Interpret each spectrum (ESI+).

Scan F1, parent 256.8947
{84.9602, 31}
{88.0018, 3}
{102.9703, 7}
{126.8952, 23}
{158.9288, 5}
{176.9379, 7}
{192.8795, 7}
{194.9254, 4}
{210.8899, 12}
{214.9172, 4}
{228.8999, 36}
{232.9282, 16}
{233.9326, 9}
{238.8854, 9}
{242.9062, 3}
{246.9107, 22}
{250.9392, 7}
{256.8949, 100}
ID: Likely inorganic or metal-containing ion. RT = 0.9 min

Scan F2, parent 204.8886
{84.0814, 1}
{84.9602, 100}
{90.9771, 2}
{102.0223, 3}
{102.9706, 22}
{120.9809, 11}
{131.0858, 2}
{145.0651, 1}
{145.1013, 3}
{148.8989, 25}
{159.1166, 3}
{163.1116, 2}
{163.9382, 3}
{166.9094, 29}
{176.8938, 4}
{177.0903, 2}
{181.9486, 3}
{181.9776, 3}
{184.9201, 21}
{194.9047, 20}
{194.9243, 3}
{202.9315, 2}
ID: Likely inorganic or metal-containing ion. RT = 0.9 min

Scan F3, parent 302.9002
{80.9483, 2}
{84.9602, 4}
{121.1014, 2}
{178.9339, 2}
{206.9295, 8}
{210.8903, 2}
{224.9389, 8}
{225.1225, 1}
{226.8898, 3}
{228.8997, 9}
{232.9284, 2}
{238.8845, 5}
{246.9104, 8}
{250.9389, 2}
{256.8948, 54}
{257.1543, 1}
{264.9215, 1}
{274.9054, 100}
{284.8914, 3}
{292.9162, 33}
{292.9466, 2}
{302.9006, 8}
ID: Likely inorganic or metal-containing ion. RT = 0.9 min

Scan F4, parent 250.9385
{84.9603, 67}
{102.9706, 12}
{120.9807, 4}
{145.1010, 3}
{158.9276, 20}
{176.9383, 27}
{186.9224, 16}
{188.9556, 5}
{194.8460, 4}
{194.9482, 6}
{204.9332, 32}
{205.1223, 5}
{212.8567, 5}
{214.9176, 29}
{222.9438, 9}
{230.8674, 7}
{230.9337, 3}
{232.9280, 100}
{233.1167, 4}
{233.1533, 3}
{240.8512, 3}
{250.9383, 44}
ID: Likely inorganic or metal-containing ion. RT = 0.9 min

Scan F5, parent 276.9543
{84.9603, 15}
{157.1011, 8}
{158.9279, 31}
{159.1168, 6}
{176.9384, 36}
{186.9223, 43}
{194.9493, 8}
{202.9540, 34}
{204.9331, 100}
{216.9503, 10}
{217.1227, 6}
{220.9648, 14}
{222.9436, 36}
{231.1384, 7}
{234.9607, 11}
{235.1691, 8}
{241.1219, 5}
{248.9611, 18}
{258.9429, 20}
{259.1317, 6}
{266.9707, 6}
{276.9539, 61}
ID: Likely inorganic or metal-containing ion. RT = 1.0 min

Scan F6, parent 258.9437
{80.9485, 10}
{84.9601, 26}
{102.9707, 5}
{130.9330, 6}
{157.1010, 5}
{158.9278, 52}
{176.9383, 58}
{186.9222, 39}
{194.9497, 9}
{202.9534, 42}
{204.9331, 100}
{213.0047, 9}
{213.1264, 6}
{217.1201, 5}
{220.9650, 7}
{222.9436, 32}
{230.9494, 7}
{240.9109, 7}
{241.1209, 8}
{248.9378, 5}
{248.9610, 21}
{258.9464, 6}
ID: Likely inorganic or metal-containing ion. RT = 1.0 min

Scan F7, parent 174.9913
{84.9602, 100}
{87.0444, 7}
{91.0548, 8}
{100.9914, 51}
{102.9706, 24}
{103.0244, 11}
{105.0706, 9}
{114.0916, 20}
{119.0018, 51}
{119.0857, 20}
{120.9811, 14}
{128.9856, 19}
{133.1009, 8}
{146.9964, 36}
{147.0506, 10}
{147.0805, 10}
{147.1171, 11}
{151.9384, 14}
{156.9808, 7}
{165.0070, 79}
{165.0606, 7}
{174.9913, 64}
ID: Probably not a sample metabolite as such: calcium adduct ion, CaC4H7O5+. RT = 1.0 min

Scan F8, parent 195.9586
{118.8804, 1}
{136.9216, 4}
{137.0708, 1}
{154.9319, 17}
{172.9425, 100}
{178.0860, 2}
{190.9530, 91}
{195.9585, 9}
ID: Likely inorganic or metal-containing ion. RT = 1.1 min

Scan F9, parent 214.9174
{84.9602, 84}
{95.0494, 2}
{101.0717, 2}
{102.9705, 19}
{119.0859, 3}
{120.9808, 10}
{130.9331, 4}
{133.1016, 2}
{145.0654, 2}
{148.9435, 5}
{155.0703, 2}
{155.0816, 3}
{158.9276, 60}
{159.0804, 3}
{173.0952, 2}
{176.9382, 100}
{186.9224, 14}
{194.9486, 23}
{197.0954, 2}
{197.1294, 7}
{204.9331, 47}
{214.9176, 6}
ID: Likely inorganic or metal-containing ion. RT = 1.8 min

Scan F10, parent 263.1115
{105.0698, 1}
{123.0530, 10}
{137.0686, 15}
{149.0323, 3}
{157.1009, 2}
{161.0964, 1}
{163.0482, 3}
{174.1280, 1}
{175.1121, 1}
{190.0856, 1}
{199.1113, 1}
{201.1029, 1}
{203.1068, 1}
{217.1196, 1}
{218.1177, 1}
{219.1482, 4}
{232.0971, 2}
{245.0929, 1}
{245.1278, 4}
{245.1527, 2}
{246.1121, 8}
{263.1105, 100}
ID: By mass alone: 105.0698 C8H9+. RT = 2.0 min

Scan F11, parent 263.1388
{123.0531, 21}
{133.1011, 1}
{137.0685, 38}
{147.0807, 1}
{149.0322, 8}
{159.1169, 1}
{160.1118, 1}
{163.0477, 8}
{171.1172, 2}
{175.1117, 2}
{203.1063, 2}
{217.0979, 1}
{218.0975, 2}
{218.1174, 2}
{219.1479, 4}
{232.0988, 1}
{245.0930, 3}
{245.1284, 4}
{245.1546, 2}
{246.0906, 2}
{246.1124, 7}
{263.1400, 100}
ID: Ion formula probably C14H19N2O3+. RT = 2.1 min

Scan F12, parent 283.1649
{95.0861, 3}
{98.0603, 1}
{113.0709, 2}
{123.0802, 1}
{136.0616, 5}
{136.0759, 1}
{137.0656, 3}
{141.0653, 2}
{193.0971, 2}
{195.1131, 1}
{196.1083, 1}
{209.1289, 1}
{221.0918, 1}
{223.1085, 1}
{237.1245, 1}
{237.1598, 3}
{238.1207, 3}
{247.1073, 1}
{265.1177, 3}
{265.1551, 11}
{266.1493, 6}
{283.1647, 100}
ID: Likely formula C14H22N2O4 ([M+H]+, ion C14H23N2O4+). RT = 2.1 min.
Peak formulas, by exact mass: 283.1647 precursor; 265.1551 C14H21N2O3+; 238.1207 C13H18O4+•; 237.1598 C13H21N2O2+; 237.1245 C12H17N2O3+; 223.1085 C11H15N2O3+; 221.0918 C11H13N2O3+; 209.1289 C11H17N2O2+; 195.1131 C10H15N2O2+; 193.0971 C10H13N2O2+; 141.0653 C6H9N2O2+; 136.0759 C8H10NO+; 136.0616 C4H10NO4+; 123.0802 C8H11O+; 113.0709 C5H9N2O+; 98.0603 C5H8NO+; 95.0861 C7H11+

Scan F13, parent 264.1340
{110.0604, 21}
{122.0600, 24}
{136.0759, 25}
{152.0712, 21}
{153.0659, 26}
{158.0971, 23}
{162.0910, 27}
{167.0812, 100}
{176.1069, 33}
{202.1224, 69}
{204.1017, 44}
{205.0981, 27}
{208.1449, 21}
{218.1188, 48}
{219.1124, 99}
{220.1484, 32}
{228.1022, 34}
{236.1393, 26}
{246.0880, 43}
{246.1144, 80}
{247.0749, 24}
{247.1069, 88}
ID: Mass differences fit CO to 236.1393, CH3NO to 219.1124. By mass alone: 158.0971 C11H12N+, 153.0659 C7H9N2O2+, 152.0712 C8H10NO2+, 136.0759 C8H10NO+, 122.0600 C7H8NO+, 110.0604 C6H8NO+. RT = 2.1 min

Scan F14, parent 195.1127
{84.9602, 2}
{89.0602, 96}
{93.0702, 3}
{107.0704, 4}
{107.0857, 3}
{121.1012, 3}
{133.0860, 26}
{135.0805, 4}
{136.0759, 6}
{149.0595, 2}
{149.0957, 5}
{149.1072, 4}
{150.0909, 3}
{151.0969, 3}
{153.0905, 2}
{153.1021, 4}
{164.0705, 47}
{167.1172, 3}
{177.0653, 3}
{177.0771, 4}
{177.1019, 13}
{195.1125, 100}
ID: Likely formula C10H14N2O2 ([M+H]+, ion C10H15N2O2+). RT = 2.2 min.
Possible structures for C10H14N2O2 [M+H]+ (probability): O=C1C2CCCN2C(=O)C2CCCN12: 0.11; Laccarin, CC(O)=C1C(O)=NC2C1=NCCC2C: 0.04; other: 0.85
Peak formulas, by exact mass: 195.1125 precursor; 177.1019 C10H13N2O+; 164.0705 C9H10NO2+; 149.1072 C9H13N2+; 136.0759 C8H10NO+

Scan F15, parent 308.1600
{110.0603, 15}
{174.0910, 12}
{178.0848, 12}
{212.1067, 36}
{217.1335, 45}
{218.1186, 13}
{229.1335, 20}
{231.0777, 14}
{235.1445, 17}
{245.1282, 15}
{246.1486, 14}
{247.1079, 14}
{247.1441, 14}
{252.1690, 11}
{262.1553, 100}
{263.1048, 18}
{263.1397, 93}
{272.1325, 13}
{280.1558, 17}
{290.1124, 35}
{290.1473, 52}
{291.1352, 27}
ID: Mass differences fit NH3 to 291.1352, CH3NO to 263.1397, CH2O2 to 262.1553. By mass alone: 110.0603 C6H8NO+. RT = 2.2 min

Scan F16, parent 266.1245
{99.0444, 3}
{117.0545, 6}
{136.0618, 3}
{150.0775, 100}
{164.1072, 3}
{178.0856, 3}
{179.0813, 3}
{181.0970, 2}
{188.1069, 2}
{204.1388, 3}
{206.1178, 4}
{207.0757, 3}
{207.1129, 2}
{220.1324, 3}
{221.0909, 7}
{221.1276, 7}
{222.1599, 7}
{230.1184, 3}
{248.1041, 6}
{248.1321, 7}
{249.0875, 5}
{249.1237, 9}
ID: Tentatively N6-Methyl-deoxyadenosine, CNc1ncnc2c1ncn2C1CC(O)C(CO)O1 or a related isomer (C11H15N5O3, [M+H]+). Likely class: Purine nucleosides. RT = 2.2 min.
Possible structures for C11H15N5O3 [M+H]+ (probability): N6-Methyl-deoxyadenosine, CNc1ncnc2c1ncn2C1CC(O)C(CO)O1: 0.48; other: 0.52
Peak formulas, by exact mass: 150.0775 C6H8N5+; 117.0545 C5H9O3+

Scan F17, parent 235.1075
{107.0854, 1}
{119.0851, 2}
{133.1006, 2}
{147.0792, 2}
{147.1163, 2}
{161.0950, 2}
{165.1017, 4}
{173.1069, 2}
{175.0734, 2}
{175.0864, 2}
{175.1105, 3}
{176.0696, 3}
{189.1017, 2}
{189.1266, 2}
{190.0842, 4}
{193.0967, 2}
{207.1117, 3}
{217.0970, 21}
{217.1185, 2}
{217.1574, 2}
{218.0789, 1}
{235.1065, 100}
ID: Mass differences fit H2O to 217.0970, CH2O2 to 189.1017. Formula candidates: C12H15N2O3+, score 0.86. If right, neutral C12H14N2O3, [M+H]+. Assuming C12H15N2O3+: assigned ions: 217.0970 C12H13N2O2+, 193.0967 C10H13N2O2+, 189.1017 C11H13N2O+, 175.0864 C10H11N2O+, 173.1069 C11H13N2+, 165.1017 C9H13N2O+, 147.1163 C11H15+, 133.1006 C10H13+, 119.0851 C9H11+, 107.0854 C8H11+. RT = 2.3 min

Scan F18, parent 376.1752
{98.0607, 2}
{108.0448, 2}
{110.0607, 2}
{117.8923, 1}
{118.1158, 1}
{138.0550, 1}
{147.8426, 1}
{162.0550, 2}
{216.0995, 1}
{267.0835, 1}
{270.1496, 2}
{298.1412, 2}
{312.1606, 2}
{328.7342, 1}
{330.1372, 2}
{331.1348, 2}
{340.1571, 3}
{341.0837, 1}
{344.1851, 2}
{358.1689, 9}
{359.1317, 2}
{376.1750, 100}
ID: Mass differences fit CH2O2 + H2O to 312.1606. By mass alone: 138.0550 C7H8NO2+, 110.0607 C6H8NO+, 108.0448 C6H6NO+, 98.0607 C5H8NO+. RT = 2.3 min

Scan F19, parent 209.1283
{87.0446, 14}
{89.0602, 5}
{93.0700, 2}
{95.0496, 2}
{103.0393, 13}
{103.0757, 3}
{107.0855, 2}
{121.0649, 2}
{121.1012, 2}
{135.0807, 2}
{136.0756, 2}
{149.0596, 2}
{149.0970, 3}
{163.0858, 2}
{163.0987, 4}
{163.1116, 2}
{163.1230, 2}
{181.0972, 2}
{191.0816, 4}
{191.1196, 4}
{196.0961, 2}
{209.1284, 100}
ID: Ion formula probably C11H17N2O2+. RT = 2.3 min.
Peak formulas, by exact mass: 209.1284 precursor; 181.0972 C9H13N2O2+; 163.1230 C10H15N2+; 163.0987 C10H13NO+•; 149.0970 C10H13O+; 149.0596 C9H9O2+; 136.0756 C8H10NO+; 121.1012 C9H13+; 121.0649 C8H9O+; 107.0855 C8H11+; 103.0757 C5H11O2+; 95.0496 C6H7O+; 93.0700 C7H9+; 87.0446 C4H7O2+

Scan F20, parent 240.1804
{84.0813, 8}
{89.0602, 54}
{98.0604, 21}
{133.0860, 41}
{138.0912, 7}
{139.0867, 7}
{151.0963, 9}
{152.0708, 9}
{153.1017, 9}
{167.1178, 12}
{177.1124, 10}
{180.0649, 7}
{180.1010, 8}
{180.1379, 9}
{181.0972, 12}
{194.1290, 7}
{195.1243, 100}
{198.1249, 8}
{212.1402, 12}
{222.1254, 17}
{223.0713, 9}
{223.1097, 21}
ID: Ion formula C10H26NO5+; adduct and structure open. This scan alone may not settle the call. RT = 2.3 min

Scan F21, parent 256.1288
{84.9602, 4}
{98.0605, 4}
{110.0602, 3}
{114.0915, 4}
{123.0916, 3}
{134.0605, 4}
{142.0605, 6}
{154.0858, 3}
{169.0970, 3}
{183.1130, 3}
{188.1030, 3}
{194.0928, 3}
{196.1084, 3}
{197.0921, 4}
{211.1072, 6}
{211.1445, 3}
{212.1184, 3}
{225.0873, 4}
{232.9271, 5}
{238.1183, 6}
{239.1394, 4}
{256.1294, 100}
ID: Likely formula C11H17N3O4 ([M+H]+, ion C11H18N3O4+). RT = 2.4 min.
Peak formulas, by exact mass: 256.1294 precursor; 238.1183 C11H16N3O3+; 225.0873 C10H13N2O4+; 211.1072 C10H15N2O3+; 197.0921 C9H13N2O3+; 196.1084 C9H14N3O2+; 194.0928 C9H12N3O2+; 188.1030 C7H14N3O3+; 183.1130 C9H15N2O2+; 169.0970 C8H13N2O2+; 154.0858 C8H12NO2+; 142.0605 C5H8N3O2+; 134.0605 C8H8NO+; 123.0916 C7H11N2+; 114.0915 C6H12NO+; 110.0602 C6H8NO+; 98.0605 C5H8NO+

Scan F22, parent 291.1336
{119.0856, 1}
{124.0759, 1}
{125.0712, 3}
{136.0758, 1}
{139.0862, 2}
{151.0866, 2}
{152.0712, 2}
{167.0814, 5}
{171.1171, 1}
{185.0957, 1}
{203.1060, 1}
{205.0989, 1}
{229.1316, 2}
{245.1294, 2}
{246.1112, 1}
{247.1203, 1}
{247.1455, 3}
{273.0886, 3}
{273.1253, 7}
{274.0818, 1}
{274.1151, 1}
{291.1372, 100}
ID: Mass differences fit CO2 to 247.1455, CH2O2 to 245.1294. By mass alone: 167.0814 C8H11N2O2+, 152.0712 C8H10NO2+, 151.0866 C8H11N2O+, 136.0758 C8H10NO+, 125.0712 C6H9N2O+, 124.0759 C7H10NO+, 119.0856 C9H11+. RT = 2.4 min

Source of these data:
Source given for the study: environmental samples
Mass spectrometer: Q Exactive
Preparation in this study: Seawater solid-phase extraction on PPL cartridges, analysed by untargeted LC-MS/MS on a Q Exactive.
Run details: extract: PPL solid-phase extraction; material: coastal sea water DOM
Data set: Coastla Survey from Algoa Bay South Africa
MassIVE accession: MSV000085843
